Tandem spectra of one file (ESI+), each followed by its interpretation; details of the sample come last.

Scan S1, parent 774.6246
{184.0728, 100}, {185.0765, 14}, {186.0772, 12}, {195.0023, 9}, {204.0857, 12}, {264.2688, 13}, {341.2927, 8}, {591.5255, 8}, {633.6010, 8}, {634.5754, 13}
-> No annotation. tR 11.9 min.

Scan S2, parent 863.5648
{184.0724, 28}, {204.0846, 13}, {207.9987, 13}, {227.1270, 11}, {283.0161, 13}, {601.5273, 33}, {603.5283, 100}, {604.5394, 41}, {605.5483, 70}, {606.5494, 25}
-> Assigned ions: 605.5483 C39H73O4+, 601.5273 C36H74O4P+. Ion C45H84O13P+, likely [M+H]+ of C45H83O13P; structure open. Estimated probability 0.74. tR 11.9 min.

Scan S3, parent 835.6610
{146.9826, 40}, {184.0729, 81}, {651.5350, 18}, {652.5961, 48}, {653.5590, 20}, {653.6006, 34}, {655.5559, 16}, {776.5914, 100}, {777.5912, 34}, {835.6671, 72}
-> Neutral losses: C3H9N to 776.5914. Main product ions: 777.5912 C43H83N2NaO6P+, 776.5914 C44H84NNaO6P+. Likely the lipid SM 42:2;O2 (C47H93N2O6P, [M+Na]+). Estimated probability 0.74. tR 12.1 min.

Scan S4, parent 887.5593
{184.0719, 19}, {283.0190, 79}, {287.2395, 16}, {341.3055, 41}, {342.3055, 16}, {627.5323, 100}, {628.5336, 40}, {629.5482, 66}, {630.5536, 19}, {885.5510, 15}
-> A weak lead: PI 38:4, C47H83O13P, [M+H]+. This scan alone may not settle the call. Estimated probability 0.69. tR 12.1 min.

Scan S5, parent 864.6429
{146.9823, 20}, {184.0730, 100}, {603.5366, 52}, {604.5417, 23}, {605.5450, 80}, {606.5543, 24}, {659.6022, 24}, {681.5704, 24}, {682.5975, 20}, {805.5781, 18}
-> Tentative composition C48H92NNaO8P+. Likely class: Glycerophospholipids. This ion alone may not settle the call. Estimated probability 0.79. tR 12.3 min.

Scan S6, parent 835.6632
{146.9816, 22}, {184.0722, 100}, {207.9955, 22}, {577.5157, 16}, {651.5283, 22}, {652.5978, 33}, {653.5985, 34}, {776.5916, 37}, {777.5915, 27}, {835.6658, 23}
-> Neutral losses: C3H9N to 776.5916. Assigned ions: 777.5915 C43H83N2NaO6P+, 776.5916 C44H84NNaO6P+, 146.9816 C2H5NaO4P+. Tentative composition C47H93N2NaO6P+. Estimated probability 0.74. tR 12.3 min.

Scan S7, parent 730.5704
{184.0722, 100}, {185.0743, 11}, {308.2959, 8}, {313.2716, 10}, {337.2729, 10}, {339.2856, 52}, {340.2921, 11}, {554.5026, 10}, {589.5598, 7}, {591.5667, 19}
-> Tentative composition C41H81NO7P+. Likely class: Glycerophospholipids. Estimated probability 0.80. tR 12.3 min.

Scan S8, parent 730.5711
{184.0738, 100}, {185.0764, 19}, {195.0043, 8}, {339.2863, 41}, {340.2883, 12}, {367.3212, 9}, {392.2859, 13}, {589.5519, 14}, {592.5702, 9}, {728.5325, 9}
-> Neutral losses: C2H8NO4P to 589.5519. Tentative composition C41H81NO7P+. Likely class: Glycerophospholipids. Estimated probability 0.74. tR 12.4 min.

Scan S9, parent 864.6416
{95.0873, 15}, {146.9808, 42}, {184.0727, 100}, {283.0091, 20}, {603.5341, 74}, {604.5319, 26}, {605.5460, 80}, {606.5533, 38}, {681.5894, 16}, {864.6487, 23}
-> Fragment formulas: 605.5460 C39H73O4+, 603.5341 C39H71O4+, 184.0727 C5H15NO4P+. A weak lead: PC 42:5, C50H90NO8P, [M+H]+. Estimated probability 0.56. tR 12.4 min.

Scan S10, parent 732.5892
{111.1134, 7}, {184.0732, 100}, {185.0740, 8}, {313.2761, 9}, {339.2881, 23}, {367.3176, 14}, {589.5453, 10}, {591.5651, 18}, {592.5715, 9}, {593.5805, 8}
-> Fragment formulas: 339.2881 C21H39O3+, 184.0732 C5H15NO4P+. Tentative composition C41H83NO7P+. Likely class: Glycerophospholipids. Estimated probability 0.74. tR 12.4 min.

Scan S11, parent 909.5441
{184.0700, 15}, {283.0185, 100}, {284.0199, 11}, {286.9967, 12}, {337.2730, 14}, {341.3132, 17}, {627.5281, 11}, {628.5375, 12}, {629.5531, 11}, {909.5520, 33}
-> Likely the lipid PI 38:4 (C47H83O13P, [M+Na]+). Estimated probability 0.74. tR 12.4 min.

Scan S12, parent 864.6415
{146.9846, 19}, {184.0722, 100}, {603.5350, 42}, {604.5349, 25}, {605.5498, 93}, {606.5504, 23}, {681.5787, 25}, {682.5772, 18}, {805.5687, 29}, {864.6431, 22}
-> Neutral losses: C3H9N to 805.5687. Likely the lipid PC 42:5 (C50H90NO8P, [M+H]+). This scan alone may not settle the call. Estimated probability 0.70. tR 12.4 min.

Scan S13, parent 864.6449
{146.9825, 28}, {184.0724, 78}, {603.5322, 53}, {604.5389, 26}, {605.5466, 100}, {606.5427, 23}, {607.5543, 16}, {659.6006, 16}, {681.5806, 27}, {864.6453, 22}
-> Fragments: 605.5466 C39H73O4+, 603.5322 C39H71O4+, 184.0724 C5H15NO4P+. Likely the lipid PC 42:5 (C50H90NO8P, [M+H]+). Estimated probability 0.76. tR 12.5 min.

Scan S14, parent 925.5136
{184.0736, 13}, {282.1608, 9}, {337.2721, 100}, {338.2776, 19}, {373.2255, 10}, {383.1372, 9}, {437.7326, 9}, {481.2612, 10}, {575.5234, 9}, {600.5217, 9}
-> Fragments: 575.5234 C34H71O6+, 337.2721 C21H37O3+. [M+H]+ of C45H82O15P2; a weak lead is CCCCCC=CCC=CCCCCCCCC(=O)OCC(O)COP(=O)(O)OCC(O)COP(=O)(O)OCC(O)COC(=O)CCCCCCCC=CCC=CCCCCC or something close to it. Estimated probability 0.52. tR 12.5 min.
Ranked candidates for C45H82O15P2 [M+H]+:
- CCCCCC=CCC=CCCCCCCCC(=O)OCC(O)COP(=O)(O)OCC(O)COP(=O)(O)OCC(O)COC(=O)CCCCCCCC=CCC=CCCCCC, p=0.45
- other, p=0.55

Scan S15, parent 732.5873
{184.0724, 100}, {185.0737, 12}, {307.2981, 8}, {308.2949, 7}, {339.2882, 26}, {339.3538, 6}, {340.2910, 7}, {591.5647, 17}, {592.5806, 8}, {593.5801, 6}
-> Neutral losses: C2H8NO4P to 591.5647. Main product ions: 339.2882 C21H39O3+, 307.2981 C21H39O+, 184.0724 C5H15NO4P+. Tentative composition C41H83NO7P+. Likely class: Glycerophospholipids. Estimated probability 0.74. tR 12.5 min.

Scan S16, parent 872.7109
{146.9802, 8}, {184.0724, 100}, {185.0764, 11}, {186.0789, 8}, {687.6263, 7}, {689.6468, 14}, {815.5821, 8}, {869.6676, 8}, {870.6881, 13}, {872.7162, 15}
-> Fragments: 689.6468 C45H85O4+, 687.6263 C45H83O4+, 184.0724 C5H15NO4P+. Likely the lipid PC 42:1 (C50H98NO8P, [M+H]+). Estimated probability 0.74. tR 12.6 min.

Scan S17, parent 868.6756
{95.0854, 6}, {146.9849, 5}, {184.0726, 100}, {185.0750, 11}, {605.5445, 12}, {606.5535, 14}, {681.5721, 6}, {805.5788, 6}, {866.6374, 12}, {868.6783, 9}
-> Assigned ions: 681.5721 C38H82O7P+, 606.5535 C35H77NO4P+, 184.0726 C5H15NO4P+. Ion C50H95NO8P+, likely [M+H]+ of C50H94NO8P; structure open. Likely class: Glycerophospholipids. Estimated probability 0.83. tR 12.6 min.

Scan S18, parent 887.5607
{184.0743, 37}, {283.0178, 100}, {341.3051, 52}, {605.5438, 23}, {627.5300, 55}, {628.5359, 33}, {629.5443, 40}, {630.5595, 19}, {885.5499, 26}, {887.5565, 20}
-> Not annotated. tR 12.7 min.

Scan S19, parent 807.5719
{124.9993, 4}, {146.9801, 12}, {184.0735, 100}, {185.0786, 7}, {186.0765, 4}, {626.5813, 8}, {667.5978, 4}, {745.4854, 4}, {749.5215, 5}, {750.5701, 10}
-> Likely the lipid PC 38:6 (C46H80NO8P, [M+H]+). What was isolated is the M+1 isotope of that ion. Estimated probability 0.78. tR 12.7 min.

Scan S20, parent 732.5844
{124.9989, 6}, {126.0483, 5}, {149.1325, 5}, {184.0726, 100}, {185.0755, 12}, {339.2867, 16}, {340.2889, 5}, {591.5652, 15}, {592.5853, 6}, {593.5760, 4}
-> Neutral losses: C2H8NO4P to 591.5652. Assigned ions: 339.2867 C21H39O3+, 184.0726 C5H15NO4P+, 149.1325 C11H17+, 124.9989 C2H6O4P+. Tentative composition C41H83NO7P+. Likely class: Glycerophospholipids. Estimated probability 0.74. tR 12.7 min.

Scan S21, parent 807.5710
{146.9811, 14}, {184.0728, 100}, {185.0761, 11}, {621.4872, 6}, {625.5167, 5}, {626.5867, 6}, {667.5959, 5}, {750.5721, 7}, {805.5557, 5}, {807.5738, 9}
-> A weak lead: PC 38:6, C46H80NO8P, [M+H]+. What was isolated is the M+1 isotope of that ion. Estimated probability 0.64. tR 12.8 min.

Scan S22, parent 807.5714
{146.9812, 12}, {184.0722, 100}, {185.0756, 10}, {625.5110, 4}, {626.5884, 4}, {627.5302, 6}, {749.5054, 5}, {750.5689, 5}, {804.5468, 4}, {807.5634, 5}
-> Likely the lipid PC 38:6 (C46H80NO8P, [M+H]+). What was isolated is the M+1 isotope of that ion. Estimated probability 0.72. tR 12.9 min.

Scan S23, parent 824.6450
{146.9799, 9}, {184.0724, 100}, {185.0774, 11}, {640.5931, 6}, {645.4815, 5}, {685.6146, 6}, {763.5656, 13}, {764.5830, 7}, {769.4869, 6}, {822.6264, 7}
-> Tentative composition C48H91NO7P+. This scan alone may not settle the call. Estimated probability 0.71. tR 12.9 min.

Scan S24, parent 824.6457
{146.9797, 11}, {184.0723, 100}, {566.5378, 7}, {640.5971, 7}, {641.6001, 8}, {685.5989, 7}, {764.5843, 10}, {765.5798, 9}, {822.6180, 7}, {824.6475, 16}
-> Fragment formulas: 765.5798 C45H82O7P+, 184.0723 C5H15NO4P+. Tentative composition C48H91NO7P+. Estimated probability 0.58. tR 12.9 min.

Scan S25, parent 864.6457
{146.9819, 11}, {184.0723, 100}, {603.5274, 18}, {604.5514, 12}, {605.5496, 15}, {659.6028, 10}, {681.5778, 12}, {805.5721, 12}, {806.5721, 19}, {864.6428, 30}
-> Neutral losses: C3H9N to 805.5721. Assigned ions: 806.5721 C46H81NO8P+, 605.5496 C39H73O4+, 184.0723 C5H15NO4P+. Likely the lipid PC 42:5 (C50H90NO8P, [M+H]+). Estimated probability 0.76. tR 13.0 min.

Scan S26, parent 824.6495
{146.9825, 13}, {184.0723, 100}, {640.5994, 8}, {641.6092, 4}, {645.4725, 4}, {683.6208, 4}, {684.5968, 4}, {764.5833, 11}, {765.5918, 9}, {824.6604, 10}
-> Peaks explained: 640.5994 C43H78NO2+, 184.0723 C5H15NO4P+, 146.9825 C4H4O4P+. Ion C48H91NO7P+, likely [M+H]+ of C48H90NO7P; structure open. Likely class: Glycerophospholipids. Estimated probability 0.83. tR 13.0 min.

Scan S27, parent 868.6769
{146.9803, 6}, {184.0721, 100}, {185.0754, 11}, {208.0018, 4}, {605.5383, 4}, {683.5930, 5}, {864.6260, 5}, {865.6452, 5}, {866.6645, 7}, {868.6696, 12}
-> Fragment formulas: 683.5930 C45H79O4+, 184.0721 C5H15NO4P+. Ion C50H95NO8P+, likely [M+H]+ of C50H94NO8P; structure open. Likely class: Glycerophospholipids. Estimated probability 0.74. tR 13.1 min.

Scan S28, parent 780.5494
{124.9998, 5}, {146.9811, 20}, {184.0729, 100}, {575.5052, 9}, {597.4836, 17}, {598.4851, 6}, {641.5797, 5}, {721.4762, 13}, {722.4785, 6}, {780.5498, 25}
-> Neutral losses: C3H9N to 721.4762. Fragments: 721.4762 C39H71NaO8P+, 146.9811 C2H5NaO4P+. Tentative composition C42H80NNaO8P+. Likely class: Glycerophospholipids. Estimated probability 0.62. tR 13.1 min.

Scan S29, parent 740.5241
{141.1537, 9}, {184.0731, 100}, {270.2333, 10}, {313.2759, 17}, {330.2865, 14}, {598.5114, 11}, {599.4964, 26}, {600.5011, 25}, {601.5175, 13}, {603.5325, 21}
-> Fragment formulas: 603.5325 C39H71O4+, 184.0731 C5H15NO4P+. Tentative composition C41H75NO8P+. Estimated probability 0.67. tR 13.1 min.

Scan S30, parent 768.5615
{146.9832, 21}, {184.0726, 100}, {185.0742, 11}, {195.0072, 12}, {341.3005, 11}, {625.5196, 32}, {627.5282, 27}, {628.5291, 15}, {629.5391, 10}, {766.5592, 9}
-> Not annotated. tR 13.2 min.

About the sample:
Organism or sample type: Homo sapiens
Acquired on: maXis
Sample metadata: material: gastrointestinal mucosal biopsy or stool; method: aqueous extract, maXis
Dataset: Human dataset
